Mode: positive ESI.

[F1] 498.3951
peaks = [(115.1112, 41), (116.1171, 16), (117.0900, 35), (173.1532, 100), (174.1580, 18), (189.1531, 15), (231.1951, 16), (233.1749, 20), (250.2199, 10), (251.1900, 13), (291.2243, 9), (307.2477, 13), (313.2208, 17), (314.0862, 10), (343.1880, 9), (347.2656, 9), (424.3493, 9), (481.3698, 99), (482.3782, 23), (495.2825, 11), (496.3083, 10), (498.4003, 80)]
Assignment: C25H56NO8+; most likely C25H52O8 as [M+NH4]+. No structure assigned. Class: Organooxygen compounds. A better scan would help confirm this. Confidence 0.91. Observed at 6.0 min.
Assigned peaks: 115.1112 = C7H15O+; 117.0900 = C6H13O2+; 173.1532 = C10H21O2+; 231.1951 = C13H27O3+; 233.1749 = C12H25O4+; 307.2477 = C16H35O5+; 481.3698 = C25H53O8+; 498.4003 = precursor
Ranked candidates for C25H52O8 [M+NH4]+: CCCCOCC(C)OCC(C)OCC(C)OCC(C)OCC(C)OCC(C)OCC(C)O: 0.28; CC(C)COC(C)COC(C)COC(C)COC(C)COC(C)COC(C)COC(C)CO: 0.11; CCCCCC(O)COC(C)COC(C)COC(C)COC(C)COC(C)COC(C)CO: 0.09; CCCCOC(C)COC(C)COC(C)COC(C)COC(C)COC(C)COC(C)CO: 0.08; CCC(C)OCC(C)OCC(C)OCC(C)OCC(C)OCC(C)OCC(C)OCC(C)O: 0.05; other: 0.39

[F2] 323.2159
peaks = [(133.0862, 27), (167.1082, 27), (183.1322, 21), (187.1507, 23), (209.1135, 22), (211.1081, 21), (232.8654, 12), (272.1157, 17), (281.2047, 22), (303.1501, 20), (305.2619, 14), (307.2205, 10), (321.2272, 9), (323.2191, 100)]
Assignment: Tentative composition C17H32NaO4+. This ion alone may not settle the call. Observed at 6.0 min.

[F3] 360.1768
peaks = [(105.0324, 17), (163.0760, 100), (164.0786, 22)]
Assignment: Composition C20H26NO5+; not identified further. A better scan would help confirm this. Confidence 0.94. Observed at 6.1 min.
Assigned peaks: 105.0324 = C7H5O+; 163.0760 = C10H11O2+

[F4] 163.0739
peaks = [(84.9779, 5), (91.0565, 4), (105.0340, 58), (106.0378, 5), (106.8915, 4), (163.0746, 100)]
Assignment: Composition C10H11O2+; not identified further. A better scan would help confirm this. Confidence 0.93. Observed at 6.1 min.
Assigned peaks: 105.0340 = C7H5O+; 163.0746 = precursor
Ranked candidates: Allyl benzoate, C=CCOC(=O)c1ccccc1 as [M+H]+: 0.30; Benzoylacetone, CC(=O)CC(=O)c1ccccc1 as [M+H]+: 0.09; 3-hydroxypropyl benzoate, O=C(OCCCO)c1ccccc1 as [M+H-H2O]+: 0.05; other: 0.56

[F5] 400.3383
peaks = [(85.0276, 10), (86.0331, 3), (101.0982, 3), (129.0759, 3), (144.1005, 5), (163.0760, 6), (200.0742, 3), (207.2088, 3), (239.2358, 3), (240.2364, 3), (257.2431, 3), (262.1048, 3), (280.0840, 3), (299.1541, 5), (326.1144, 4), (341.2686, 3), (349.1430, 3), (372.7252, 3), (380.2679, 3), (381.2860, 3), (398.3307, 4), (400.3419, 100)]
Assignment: Tentative composition C23H46NO4+. A better scan would help confirm this. Observed at 6.1 min.

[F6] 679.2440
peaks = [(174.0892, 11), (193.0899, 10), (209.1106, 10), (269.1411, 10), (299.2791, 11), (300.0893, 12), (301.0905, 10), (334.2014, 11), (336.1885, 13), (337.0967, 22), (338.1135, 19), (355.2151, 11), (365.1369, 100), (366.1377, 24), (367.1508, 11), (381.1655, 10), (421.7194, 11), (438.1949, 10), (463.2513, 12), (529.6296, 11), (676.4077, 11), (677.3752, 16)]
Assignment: No confident formula. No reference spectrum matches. Observed at 6.2 min.

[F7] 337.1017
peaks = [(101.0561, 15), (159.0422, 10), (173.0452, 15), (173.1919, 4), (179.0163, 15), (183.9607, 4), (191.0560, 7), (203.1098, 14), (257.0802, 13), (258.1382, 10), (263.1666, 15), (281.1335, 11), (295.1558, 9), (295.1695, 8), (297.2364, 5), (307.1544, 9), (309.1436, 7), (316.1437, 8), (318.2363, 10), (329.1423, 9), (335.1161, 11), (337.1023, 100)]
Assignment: Tentative composition C18H18NaO5+. This ion alone may not settle the call. Observed at 6.2 min.

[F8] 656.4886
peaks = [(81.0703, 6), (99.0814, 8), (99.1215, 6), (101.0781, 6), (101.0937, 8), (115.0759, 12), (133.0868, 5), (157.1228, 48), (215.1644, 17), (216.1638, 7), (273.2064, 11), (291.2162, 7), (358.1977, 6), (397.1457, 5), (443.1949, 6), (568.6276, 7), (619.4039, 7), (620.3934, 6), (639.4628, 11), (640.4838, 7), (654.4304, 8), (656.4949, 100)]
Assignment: C33H70NO11+; most likely C33H66O11 as [M+NH4]+. No structure assigned. A better scan would help confirm this. Confidence 0.80. Observed at 6.2 min.
Assigned peaks: 81.0703 = C6H9+; 99.0814 = C6H11O+; 115.0759 = C6H11O2+; 133.0868 = C6H13O3+; 157.1228 = C9H17O2+; 215.1644 = C12H23O3+; 273.2064 = C15H29O4+; 291.2162 = C15H31O5+; 639.4628 = C33H67O11+; 656.4949 = precursor

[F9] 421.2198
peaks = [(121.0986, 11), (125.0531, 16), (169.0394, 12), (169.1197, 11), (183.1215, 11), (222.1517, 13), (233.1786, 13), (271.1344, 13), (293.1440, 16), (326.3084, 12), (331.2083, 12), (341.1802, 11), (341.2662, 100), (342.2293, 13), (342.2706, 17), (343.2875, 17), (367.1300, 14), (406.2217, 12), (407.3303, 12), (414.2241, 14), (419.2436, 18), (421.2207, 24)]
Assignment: Tentative composition C18H38NaO7S+. A better scan would help confirm this. Observed at 6.2 min.

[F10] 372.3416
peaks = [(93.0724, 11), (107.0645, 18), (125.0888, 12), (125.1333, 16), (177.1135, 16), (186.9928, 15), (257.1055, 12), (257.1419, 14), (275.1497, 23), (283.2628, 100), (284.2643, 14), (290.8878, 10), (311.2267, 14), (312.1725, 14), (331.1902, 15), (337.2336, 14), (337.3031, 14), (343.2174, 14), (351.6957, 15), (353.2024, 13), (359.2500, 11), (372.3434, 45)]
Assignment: Mass differences fit H2O + NH3 to 337.3031. Low-mass fragments fit 125.1333 C9H17+. No confident formula. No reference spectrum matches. Observed at 6.2 min.

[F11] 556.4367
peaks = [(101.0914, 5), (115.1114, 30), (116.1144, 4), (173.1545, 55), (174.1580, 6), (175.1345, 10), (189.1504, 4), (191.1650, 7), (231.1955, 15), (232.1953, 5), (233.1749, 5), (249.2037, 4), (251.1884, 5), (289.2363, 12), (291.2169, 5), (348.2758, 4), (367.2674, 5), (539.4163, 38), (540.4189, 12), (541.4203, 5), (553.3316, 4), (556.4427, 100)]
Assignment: Tentative composition C28H62NO9+. This ion alone may not settle the call. Confidence 0.72. Observed at 6.3 min.
Assigned peaks: 115.1114 = C7H15O+; 173.1545 = C10H21O2+; 175.1345 = C9H19O3+; 189.1504 = C10H21O3+; 191.1650 = C10H23O3+; 231.1955 = C13H27O3+; 233.1749 = C12H25O4+; 249.2037 = C13H29O4+; 289.2363 = C16H33O4+; 291.2169 = C15H31O5+; 367.2674 = C18H39O7+; 539.4163 = C28H59O9+; 556.4427 = precursor

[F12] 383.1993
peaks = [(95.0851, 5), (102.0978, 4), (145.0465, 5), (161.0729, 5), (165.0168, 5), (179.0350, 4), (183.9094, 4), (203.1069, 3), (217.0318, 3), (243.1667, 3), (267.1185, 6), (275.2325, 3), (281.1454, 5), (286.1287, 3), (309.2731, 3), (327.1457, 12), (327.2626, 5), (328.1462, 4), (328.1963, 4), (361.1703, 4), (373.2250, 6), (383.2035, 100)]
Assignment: Tentative composition C18H32NaO7+. A better scan would help confirm this. Observed at 6.3 min.

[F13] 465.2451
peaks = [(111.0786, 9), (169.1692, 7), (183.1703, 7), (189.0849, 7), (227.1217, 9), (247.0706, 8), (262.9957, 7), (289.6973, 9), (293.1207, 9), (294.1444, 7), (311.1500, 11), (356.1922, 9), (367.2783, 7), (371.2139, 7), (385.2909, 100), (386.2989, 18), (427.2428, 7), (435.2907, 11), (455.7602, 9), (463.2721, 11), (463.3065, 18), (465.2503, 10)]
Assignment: [M+Na]+ of C20H42O8S; a weak lead is CCCCCCCCCCCCOCCOCCOCCOCCOS(=O)(=O)O or something close to it. This ion alone may not settle the call. Confidence 0.50. Observed at 6.3 min.
Assigned peaks: 293.1207 = C10H22NaO8+; 311.1500 = C13H27O6S+; 367.2783 = C20H40NaO4+; 371.2139 = C16H35O7S+; 385.2909 = C20H42NaO5+; 465.2503 = precursor

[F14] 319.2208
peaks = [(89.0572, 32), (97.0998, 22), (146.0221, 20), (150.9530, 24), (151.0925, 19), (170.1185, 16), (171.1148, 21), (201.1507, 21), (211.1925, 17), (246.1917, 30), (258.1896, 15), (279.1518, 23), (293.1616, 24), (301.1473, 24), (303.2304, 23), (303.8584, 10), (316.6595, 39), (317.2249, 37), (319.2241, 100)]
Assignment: Tentative composition C18H32NaO3+. This ion alone may not settle the call. Some main peaks are unassigned, so the spectrum may be mixed. Observed at 6.3 min.

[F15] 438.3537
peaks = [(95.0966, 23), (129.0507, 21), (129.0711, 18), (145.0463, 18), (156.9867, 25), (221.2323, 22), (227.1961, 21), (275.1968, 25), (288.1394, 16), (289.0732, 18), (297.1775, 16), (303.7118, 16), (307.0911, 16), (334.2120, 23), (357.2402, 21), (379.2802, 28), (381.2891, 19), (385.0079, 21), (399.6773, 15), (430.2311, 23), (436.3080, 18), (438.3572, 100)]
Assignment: Tentative composition C26H48NO4+. A better scan would help confirm this. Some main peaks are unassigned, so the spectrum may be mixed. Observed at 6.4 min.

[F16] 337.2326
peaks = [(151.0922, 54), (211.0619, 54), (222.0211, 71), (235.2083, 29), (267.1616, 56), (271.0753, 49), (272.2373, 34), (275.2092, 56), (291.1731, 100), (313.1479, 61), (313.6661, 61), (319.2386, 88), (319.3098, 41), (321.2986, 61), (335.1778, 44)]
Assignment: Tentative composition C18H34NaO4+. This ion alone may not settle the call. Observed at 6.4 min.

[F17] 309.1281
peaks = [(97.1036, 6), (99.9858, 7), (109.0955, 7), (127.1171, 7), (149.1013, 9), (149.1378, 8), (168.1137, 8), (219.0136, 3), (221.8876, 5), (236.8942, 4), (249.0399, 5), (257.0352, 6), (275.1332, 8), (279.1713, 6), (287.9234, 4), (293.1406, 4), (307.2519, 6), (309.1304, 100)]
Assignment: Tentative composition C14H22NaO6+. This ion alone may not settle the call. Observed at 6.4 min.

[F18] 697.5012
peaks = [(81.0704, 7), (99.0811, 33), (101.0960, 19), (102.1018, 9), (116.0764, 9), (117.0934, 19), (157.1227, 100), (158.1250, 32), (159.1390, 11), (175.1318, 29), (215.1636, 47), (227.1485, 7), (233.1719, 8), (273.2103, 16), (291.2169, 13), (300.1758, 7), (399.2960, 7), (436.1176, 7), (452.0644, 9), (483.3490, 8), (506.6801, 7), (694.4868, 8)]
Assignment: Tentative composition C36H73O12+. This ion alone may not settle the call. Confidence 0.76. Observed at 6.5 min.
Assigned peaks: 81.0704 = C6H9+; 99.0811 = C6H11O+; 101.0960 = C6H13O+; 157.1227 = C9H17O2+; 159.1390 = C9H19O2+; 175.1318 = C9H19O3+; 215.1636 = C12H23O3+; 291.2169 = C15H31O5+; 483.3490 = C24H51O9+

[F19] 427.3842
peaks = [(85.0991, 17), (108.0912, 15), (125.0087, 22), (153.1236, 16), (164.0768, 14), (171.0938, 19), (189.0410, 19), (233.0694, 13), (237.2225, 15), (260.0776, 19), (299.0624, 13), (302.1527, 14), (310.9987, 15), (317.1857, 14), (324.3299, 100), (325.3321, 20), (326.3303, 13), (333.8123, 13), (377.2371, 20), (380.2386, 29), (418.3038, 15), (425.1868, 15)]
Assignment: Composition C25H51N2O3+; not identified further. A better scan would help confirm this. Some main peaks are unassigned, so the spectrum may be mixed. Observed at 6.5 min.

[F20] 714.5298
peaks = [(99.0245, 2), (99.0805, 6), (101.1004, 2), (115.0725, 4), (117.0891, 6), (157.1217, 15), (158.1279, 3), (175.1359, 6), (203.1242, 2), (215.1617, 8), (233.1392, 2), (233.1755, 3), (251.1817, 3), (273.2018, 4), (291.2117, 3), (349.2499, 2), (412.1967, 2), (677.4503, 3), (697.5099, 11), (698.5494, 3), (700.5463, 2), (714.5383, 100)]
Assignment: Tentative composition C36H76NO12+. This ion alone may not settle the call. Confidence 0.80. Observed at 6.5 min.
Assigned peaks: 99.0805 = C6H11O+; 157.1217 = C9H17O2+; 215.1617 = C12H23O3+; 233.1392 = C11H21O5+; 233.1755 = C12H25O4+; 251.1817 = C19H23+; 291.2117 = C22H27+; 349.2499 = C25H33O+; 697.5099 = C36H73O12+; 714.5383 = precursor

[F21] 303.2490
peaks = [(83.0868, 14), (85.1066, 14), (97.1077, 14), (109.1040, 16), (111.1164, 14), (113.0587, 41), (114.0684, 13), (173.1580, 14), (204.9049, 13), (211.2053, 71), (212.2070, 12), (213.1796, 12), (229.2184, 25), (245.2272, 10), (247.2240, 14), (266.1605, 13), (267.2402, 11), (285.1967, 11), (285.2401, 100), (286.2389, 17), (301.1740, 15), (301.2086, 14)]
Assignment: A weak lead: MG 14:0, C17H34O4, [M+H]+. A better scan would help confirm this. Confidence 0.51. Observed at 6.5 min.
Assigned peaks: 83.0868 = C6H11+; 111.1164 = C8H15+; 113.0587 = C6H9O2+; 211.2053 = C14H27O+; 229.2184 = C14H29O2+; 247.2240 = C14H31O3+; 285.2401 = C17H33O3+

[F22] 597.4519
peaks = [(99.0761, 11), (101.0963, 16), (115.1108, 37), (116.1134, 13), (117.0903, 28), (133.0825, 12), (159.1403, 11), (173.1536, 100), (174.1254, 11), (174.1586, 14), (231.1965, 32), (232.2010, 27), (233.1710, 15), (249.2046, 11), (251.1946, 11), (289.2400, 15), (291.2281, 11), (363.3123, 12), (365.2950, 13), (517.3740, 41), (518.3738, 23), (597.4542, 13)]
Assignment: Tentative composition C31H65O10+. A better scan would help confirm this. Confidence 0.90. Observed at 6.5 min.
Assigned peaks: 101.0963 = C6H13O+; 115.1108 = C7H15O+; 117.0903 = C6H13O2+; 173.1536 = C10H21O2+; 231.1965 = C13H27O3+; 249.2046 = C13H29O4+; 289.2400 = C16H33O4+; 363.3123 = C20H43O5+; 517.3740 = C28H53O8+; 597.4542 = precursor
Ranked candidates for C31H64O10 [M+H]+: CCCCOCC(C)OCC(C)OCC(C)OCC(C)OCC(C)OCC(C)OCC(C)OCC(C)OCC(C)O: 0.17; CCCCOC(C)COC(C)COC(C)COC(C)COC(C)COC(C)COC(C)COC(C)COC(C)CO: 0.14; COCCOCC(C)OCC(C)OCC(C)OCC(C)OCC(C)OCC(C)OCC(C)OCC(C)OCC(C)C: 0.03; other: 0.66

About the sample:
Organism or sample type: Homo sapiens
Acquired on: maXis
Preparation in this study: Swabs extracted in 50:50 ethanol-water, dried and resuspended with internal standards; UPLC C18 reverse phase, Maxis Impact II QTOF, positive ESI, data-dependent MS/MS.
Run details: method: reverse phase C18, positive ESI, Maxis Impact II; material: skin swab, armpit; time: Week 4; clinical group: healthy
Data set: Lululemon clothes study
Keywords: clothes, beauty
MassIVE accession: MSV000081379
